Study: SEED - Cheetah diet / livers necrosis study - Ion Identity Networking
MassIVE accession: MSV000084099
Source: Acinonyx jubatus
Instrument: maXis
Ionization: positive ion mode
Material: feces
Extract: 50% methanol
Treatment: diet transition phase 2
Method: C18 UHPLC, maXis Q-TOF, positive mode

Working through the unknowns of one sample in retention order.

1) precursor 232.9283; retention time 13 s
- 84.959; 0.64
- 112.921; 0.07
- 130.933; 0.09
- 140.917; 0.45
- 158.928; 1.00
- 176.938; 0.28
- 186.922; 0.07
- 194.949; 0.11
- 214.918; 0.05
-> Reads as inorganic or metal-containing ion. Estimated probability 0.80.

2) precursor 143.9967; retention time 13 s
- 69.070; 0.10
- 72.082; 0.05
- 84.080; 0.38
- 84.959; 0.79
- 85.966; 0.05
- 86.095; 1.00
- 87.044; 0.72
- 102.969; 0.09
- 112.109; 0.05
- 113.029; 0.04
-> Unknown.

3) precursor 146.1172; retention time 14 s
- 60.082; 0.05 = C3H10N+ (loss of C4H6O2)
- 84.080; 0.16
- 84.959; 0.09
- 86.096; 0.16 = C5H12N+ (loss of C2H4O2)
- 87.043; 1.00 = C4H7O2+ (loss of C3H9N)
- 144.102; 0.19
- 146.117; 0.34 = precursor
-> [M]+ of C7H16NO2; best candidate, uncertain: Acetylcholine, CC(=O)OCC[N+](C)(C)C. Estimated probability 0.57.
Possible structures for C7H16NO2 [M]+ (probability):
  Acetylcholine, CC(=O)OCC[N+](C)(C)C (0.57)
  Deoxycarnitine, C[N+](C)(C)CCCC(=O)O (0.09)
  something else (0.34)

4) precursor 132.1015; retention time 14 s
- 58.067; 0.17
- 59.072; 0.05
- 79.054; 0.06 = C6H7+ (loss of 2 H2O + NH3)
- 82.065; 0.11 = C5H8N+ (loss of CH6O2)
- 84.080; 0.35 = C5H10N+ (loss of CH4O2)
- 93.071; 0.08
- 96.079; 0.07
- 132.101; 1.00 = precursor
-> Ion C6H14NO2+, likely [M+H]+ of C6H13NO2; structure open. Estimated probability 0.90.

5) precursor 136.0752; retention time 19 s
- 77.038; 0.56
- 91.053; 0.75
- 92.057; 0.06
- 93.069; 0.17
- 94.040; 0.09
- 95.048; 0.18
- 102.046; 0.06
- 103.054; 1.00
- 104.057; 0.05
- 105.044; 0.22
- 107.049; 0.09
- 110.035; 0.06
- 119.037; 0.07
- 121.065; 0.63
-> The ion is C8H10NO+. May be an in-source fragment.

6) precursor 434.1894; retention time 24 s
- 127.085; 0.18
- 151.085; 0.08 = C6H9N5+•
- 159.059; 0.12 = C6H11N2OS+
- 169.098; 0.48 = C8H13N2O2+
- 201.069; 0.36
- 235.058; 0.09
- 240.173; 0.14
- 257.196; 0.09 = C12H25N4O2+
- 289.170; 0.11 = C12H25N4O2S+
- 306.127; 0.10 = C15H20N3O2S+
- 323.158; 0.19
- 374.167; 0.11 = C15H28N5O2S2+ (loss of C2H4O2)
- 392.178; 0.16 = C15H30N5O3S2+ (loss of C2H2O)
- 434.188; 1.00 = precursor
-> Ion C17H32N5O4S2+, likely [M+H]+ of C17H31N5O4S2; structure open. Likely class: Carboxylic acids and derivatives. Estimated probability 0.83.

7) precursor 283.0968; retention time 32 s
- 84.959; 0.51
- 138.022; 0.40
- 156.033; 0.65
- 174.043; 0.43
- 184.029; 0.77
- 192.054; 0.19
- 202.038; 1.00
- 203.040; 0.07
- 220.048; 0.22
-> Reads as calcium adduct ion (CaC11H19N2O4+). Estimated probability 0.78.

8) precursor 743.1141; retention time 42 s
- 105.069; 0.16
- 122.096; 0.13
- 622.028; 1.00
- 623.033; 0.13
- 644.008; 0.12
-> Low-mass fragments fit 122.096 C8H12N+, 105.069 C8H9+.

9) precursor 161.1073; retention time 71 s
- 115.054; 0.19 = C9H7+ (loss of CH6N2)
- 117.068; 0.21
- 127.054; 0.06
- 128.050; 0.04
- 143.073; 0.40 = C10H9N+•
- 144.080; 1.00 = C10H10N+ (loss of NH3)
- 145.084; 0.08
- 155.060; 0.12
-> Likely Tryptamine, NCCc1c[nH]c2ccccc12 (C10H12N2, [M+H]+). Estimated probability 0.83.
Possible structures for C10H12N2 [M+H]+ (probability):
  Tryptamine, NCCc1c[nH]c2ccccc12 (0.83)
  something else (0.17)

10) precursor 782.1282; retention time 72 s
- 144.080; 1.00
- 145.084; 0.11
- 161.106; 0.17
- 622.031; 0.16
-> Low-mass fragments fit 161.106 C10H13N2+, 144.080 C10H10N+.

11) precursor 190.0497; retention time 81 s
- 84.957; 0.05
- 116.047; 0.30
- 131.960; 0.05
- 144.044; 0.77 = C9H6NO+ (loss of CH2O2)
- 145.043; 0.07
- 162.055; 1.00 = C9H8NO2+ (loss of CO)
- 163.061; 0.10
-> Likely Kynurenic acid, O=C(O)c1cc(=O)c2ccccc2[nH]1 (C10H7NO3, [M+H]+). Estimated probability 0.79.
Possible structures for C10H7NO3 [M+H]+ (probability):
  Kynurenic acid, O=C(O)c1cc(=O)c2ccccc2[nH]1 (0.79)
  8-hydroxy-2-quinolinecarboxylic acid, O=C(O)c1ccc2cccc(O)c2n1 (0.05)
  something else (0.16)

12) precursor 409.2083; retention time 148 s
- 86.095; 0.32 = C5H12N+
- 136.076; 0.24 = C8H10NO+
- 138.089; 0.09
- 141.104; 0.23
- 155.117; 0.42 = C8H15N2O+
- 156.123; 0.12
- 165.053; 0.13 = C7H7N3O2+•
- 166.090; 0.11
- 182.081; 0.18 = C9H12NO3+
- 182.127; 0.05
- 183.113; 0.38 = C9H15N2O2+
- 200.141; 1.00
- 201.146; 0.08
- 333.144; 0.08 = C17H21N2O5+ (loss of C2H8N2O)
-> Tentatively Asn-Leu-Tyr, CC(C)CC(NC(=O)C(N)CC(N)=O)C(=O)NC(Cc1ccc(O)cc1)C(=O)O or a related isomer (C19H28N4O6, [M+H]+). Estimated probability 0.52.
Possible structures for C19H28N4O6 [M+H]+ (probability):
  Asn-Leu-Tyr, CC(C)CC(NC(=O)C(N)CC(N)=O)C(=O)NC(Cc1ccc(O)cc1)C(=O)O (0.42)
  Asn-Ile-Tyr, CCC(C)C(NC(=O)C(N)CC(N)=O)C(=O)NC(Cc1ccc(O)cc1)C(=O)O (0.10)
  something else (0.48)

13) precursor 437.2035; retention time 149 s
- 116.070; 0.15 = C5H10NO2+
- 122.059; 0.05 = C7H8NO+
- 195.076; 1.00 = C9H11N2O3+
- 196.079; 0.10
- 223.071; 0.84 = C10H11N2O4+
- 224.074; 0.11
- 294.144; 0.08 = C14H20N3O4+
-> Tentative composition C20H29N4O7+. Estimated probability 0.58.

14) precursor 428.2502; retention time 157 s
- 72.080; 0.12 = C4H10N+
- 116.070; 0.20 = C5H10NO2+
- 129.102; 1.00 = C6H13N2O+
- 157.097; 0.69 = C7H13N2O2+
- 158.099; 0.06
- 183.149; 0.11 = C10H19N2O+
- 211.142; 0.04
- 214.119; 0.62
- 215.121; 0.07
- 267.182; 0.08 = C13H23N4O2+
- 285.193; 0.16
- 313.190; 0.04
-> Tentatively CC(C)C(NC(=O)CN)C(=O)NCC(=O)NC(C(=O)N1CCCC1C(=O)O)C(C)C or a related isomer (C19H33N5O6, [M+H]+). Estimated probability 0.61.
Possible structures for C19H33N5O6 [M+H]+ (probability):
  CC(C)C(NC(=O)CN)C(=O)NCC(=O)NC(C(=O)N1CCCC1C(=O)O)C(C)C (0.61)
  something else (0.39)

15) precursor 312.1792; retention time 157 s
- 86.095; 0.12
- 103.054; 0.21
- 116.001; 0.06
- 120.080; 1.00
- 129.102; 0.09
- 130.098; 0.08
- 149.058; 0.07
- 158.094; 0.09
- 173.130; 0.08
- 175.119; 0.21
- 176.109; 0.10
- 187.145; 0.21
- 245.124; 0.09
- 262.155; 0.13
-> Low-mass fragments fit 120.080 C8H10N+, 103.054 C8H7+. Commonly read as 120.080 (phenylalanine immonium), though other structures fit.

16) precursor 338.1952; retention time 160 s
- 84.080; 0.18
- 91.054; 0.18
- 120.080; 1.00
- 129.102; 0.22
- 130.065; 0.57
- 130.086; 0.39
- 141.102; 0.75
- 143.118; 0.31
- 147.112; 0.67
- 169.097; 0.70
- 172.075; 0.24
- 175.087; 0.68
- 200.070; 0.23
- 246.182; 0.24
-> Low-mass fragments fit 147.112 C6H15N2O2+, 143.118 C7H15N2O+, 141.102 C7H13N2O+, 130.065 C9H8N+, 120.080 C8H10N+, 91.054 C7H7+, 84.080 C5H10N+. Commonly read as 130.065 (indole methylene), 120.080 (phenylalanine immonium), 91.054 (benzyl or tropylium), though other structures fit. Ranked ion formulas (unconfirmed): C14H24N7O3+, score 0.10.

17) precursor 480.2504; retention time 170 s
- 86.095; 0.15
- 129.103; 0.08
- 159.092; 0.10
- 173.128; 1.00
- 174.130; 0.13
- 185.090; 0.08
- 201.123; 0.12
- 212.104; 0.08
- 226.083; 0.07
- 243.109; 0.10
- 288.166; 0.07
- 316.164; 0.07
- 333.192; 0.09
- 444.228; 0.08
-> Low-mass fragments fit 159.092 C10H11N2+.

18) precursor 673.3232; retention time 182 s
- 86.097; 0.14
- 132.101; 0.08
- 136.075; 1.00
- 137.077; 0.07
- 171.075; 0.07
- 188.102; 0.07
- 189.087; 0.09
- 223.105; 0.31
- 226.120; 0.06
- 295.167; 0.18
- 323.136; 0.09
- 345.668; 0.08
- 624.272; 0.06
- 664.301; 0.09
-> Low-mass fragments fit 136.075 C8H10NO+, 86.097 C5H12N+. Commonly read as 136.075 (tyrosine immonium), though other structures fit.

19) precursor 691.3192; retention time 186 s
- 120.080; 0.20 = C8H10N+
- 132.100; 0.15
- 147.092; 0.09 = C9H11N2+
- 162.056; 0.09
- 175.087; 0.23 = C10H11N2O+
- 219.135; 0.21
- 222.077; 0.17 = C11H12NO4+
- 264.098; 0.10 = C12H14N3O4+
- 283.144; 0.27 = C17H19N2O2+
- 284.150; 0.11
- 292.095; 0.09 = C18H14NO3+
- 309.124; 1.00 = C18H17N2O3+
- 310.125; 0.16
- 527.256; 0.14 = C20H39N4O12+
-> Tentative composition C33H47N4O12+. Estimated probability 0.71.

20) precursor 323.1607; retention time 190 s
- 124.075; 0.19 = C7H10NO+
- 136.075; 0.44 = C8H10NO+
- 137.080; 0.05
- 164.070; 1.00 = C9H10NO2+
- 165.074; 0.14
- 180.084; 0.04
- 182.080; 0.13 = C9H12NO3+
-> Tentative composition C16H23N2O5+. Estimated probability 0.51.

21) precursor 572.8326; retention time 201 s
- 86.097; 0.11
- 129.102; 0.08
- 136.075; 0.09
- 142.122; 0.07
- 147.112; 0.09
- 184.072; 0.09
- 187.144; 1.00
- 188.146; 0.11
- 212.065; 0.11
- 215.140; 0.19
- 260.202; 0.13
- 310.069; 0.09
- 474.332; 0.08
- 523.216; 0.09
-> Low-mass fragments fit 142.122 C8H16NO+, 136.075 C8H10NO+, 129.102 C6H13N2O+, 86.097 C5H12N+.

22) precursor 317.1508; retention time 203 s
- 77.037; 0.04
- 96.080; 0.14 = C6H10N+
- 106.061; 0.07
- 120.081; 0.08 = C8H10N+
- 124.075; 1.00 = C7H10NO+
- 146.096; 0.10 = C10H12N+
- 150.091; 0.20 = C9H12NO+
- 152.069; 0.05
- 289.153; 0.07 = C16H21N2O3+ (loss of CO)
-> Ion C17H21N2O4+, likely [M+H]+ of C17H20N2O4; structure open. Likely class: Carboxylic acids and derivatives. Estimated probability 0.90.

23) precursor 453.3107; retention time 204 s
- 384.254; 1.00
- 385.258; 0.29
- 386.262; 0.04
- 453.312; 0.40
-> Ranked ion formulas (unconfirmed): C28H41N2O3+, score 0.29.

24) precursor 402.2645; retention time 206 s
- 115.959; 0.01
- 214.158; 0.01 = C15H20N+
- 244.171; 0.02
- 322.255; 0.04
- 323.260; 0.01
- 330.209; 0.01
- 340.263; 0.10 = C23H34NO+ (loss of CH2O3)
- 341.266; 0.02
- 369.222; 0.01
- 384.254; 0.19 = C24H34NO3+ (loss of H2O)
- 385.258; 0.05
- 386.257; 0.01
- 402.264; 1.00 = precursor
-> Tentative composition C24H36NO4+. This scan alone may not settle the call. Estimated probability 0.77.
Possible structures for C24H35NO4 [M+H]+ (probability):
  Aspochalasin D, CC1=CC2C=C(C)C(C)C3C(CC(C)C)N=C(O)C23C(=O)C=CC(O)C(O)CC1 (0.12)
  CC(=CC1C=C(C)C(C)C2C(CC(C)C)NC(=O)C12C(=O)CCC=O)CCC=O (0.05)
  something else (0.83)

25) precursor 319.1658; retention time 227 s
- 79.053; 0.05
- 106.065; 0.12 = C7H8N+
- 124.076; 0.11 = C7H10NO+
- 134.058; 0.22
- 135.070; 0.09
- 136.077; 0.09
- 148.075; 1.00 = C9H10NO+
- 149.080; 0.10
- 166.086; 0.93 = C9H12NO2+
- 167.088; 0.09
- 176.069; 0.25 = C10H10NO2+
- 194.081; 0.60 = C10H12NO3+
- 259.145; 0.06
- 301.156; 0.05
-> Ion C17H23N2O4+, likely [M+H]+ of C17H22N2O4; structure open. Estimated probability 0.88.

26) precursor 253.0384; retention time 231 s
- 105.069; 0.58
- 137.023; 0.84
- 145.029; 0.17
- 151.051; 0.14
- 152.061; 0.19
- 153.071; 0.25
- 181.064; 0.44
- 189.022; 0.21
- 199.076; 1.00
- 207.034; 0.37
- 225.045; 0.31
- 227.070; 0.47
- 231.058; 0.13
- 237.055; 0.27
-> Neutral losses: CH2O2 + H2O to 189.022. Low-mass fragments fit 105.069 C8H9+.

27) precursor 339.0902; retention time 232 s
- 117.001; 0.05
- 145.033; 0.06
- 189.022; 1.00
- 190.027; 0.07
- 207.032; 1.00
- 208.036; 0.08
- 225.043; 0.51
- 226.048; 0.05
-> Reads as siloxane background ion. Estimated probability 0.95.

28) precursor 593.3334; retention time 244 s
- 343.166; 0.98 = C19H23N2O4+
- 344.173; 1.00 = C19H24N2O4+•
- 345.176; 0.21
- 466.233; 0.05 = C26H32N3O5+
- 467.240; 0.04
- 468.249; 0.19 = C26H34N3O5+
- 469.256; 0.14
- 470.260; 0.04
- 591.317; 0.10
- 593.333; 0.32 = precursor
-> Ion C33H45N4O6+, likely [M+H]+ of C33H44N4O6; structure open. Likely class: Tetrapyrroles and derivatives. Estimated probability 0.88.
Possible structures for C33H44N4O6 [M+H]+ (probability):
  CCC1=C(C)C(=O)NC1CC1=NC(=Cc2[nH]c(CC3NC(=O)C(CC)C3C)c(C)c2CCC(=O)O)C(CCC(=O)O)=C1C (in silico) (0.12)
  CCC=C(C)C(Cc1[nH]c(C=C2N=C(CC3NC(=O)C(C)=C3CC)C(C)=C2CCC(=O)O)c(CCC(=O)O)c1C)NC=O (0.04)
  something else (0.84)

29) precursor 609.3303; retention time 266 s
- 124.074; 0.04
- 180.102; 1.00 = C10H14NO2+
- 181.106; 0.11
- 182.082; 0.05 = C9H12NO3+
- 287.138; 0.04 = C16H19N2O3+
- 303.171; 0.44 = C17H23N2O3+
- 304.176; 0.10
- 484.244; 0.07 = C26H34N3O6+
-> Ion C33H45N4O7+, likely [M+H]+ of C33H44N4O7; structure open. Estimated probability 0.87.
Possible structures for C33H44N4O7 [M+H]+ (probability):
  CCC1=C(C)C(Cc2[nH]c(Cc3[nH]c(CC4NC(=O)C(C)=C4CCO)c(C)c3CCC(=O)O)c(CCC(=O)O)c2C)NC1=O (0.30)
  CC=C1C(=O)NC(Cc2[nH]c(Cc3[nH]c(=CC4NC(=O)C(C)C4CC)c(=CO)c3CCC(=O)O)c(CCC(=O)O)c2C)C1C (0.04)
  CCC1C(=O)NC(Cc2[nH]c(Cc3[nH]c(C=C4NC(=O)C(C)C4CC)c(C)c3CCC(=O)O)c(CCC(=O)O)c2C)C1=CO (0.04)
  something else (0.62)
